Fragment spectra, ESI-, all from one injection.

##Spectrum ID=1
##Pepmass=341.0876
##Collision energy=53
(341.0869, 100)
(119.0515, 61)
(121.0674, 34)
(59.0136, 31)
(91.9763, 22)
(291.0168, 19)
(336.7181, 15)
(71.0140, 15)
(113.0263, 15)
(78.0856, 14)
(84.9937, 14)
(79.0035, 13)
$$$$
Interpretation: No confident match or formula. RT 468 s.

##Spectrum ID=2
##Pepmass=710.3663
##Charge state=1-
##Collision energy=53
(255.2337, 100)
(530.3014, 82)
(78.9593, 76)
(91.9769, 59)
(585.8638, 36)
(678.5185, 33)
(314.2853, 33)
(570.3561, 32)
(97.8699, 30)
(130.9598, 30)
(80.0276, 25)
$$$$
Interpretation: Tentative formulas, best first: C37H57ClNO10- (59% of fragment height). RT 562 s.

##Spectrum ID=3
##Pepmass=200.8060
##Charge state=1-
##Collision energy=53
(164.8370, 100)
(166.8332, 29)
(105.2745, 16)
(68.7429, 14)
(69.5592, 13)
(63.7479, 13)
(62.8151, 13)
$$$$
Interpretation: Likely inorganic or metal-containing ion. (p = 0.80). RT 584 s.

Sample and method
Organism: Rattus norvegicus
Mass spectrometer: Thermo Q Exactive Orbitrap
Preparation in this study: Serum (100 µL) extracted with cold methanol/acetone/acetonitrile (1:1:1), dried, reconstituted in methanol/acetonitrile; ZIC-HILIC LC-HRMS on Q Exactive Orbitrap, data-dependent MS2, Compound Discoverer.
Time: 3 weeks treatment
Material: serum
Dose: 15 mg/kg/day
Treatment: fluoxetine
Health: control (group housed)
Data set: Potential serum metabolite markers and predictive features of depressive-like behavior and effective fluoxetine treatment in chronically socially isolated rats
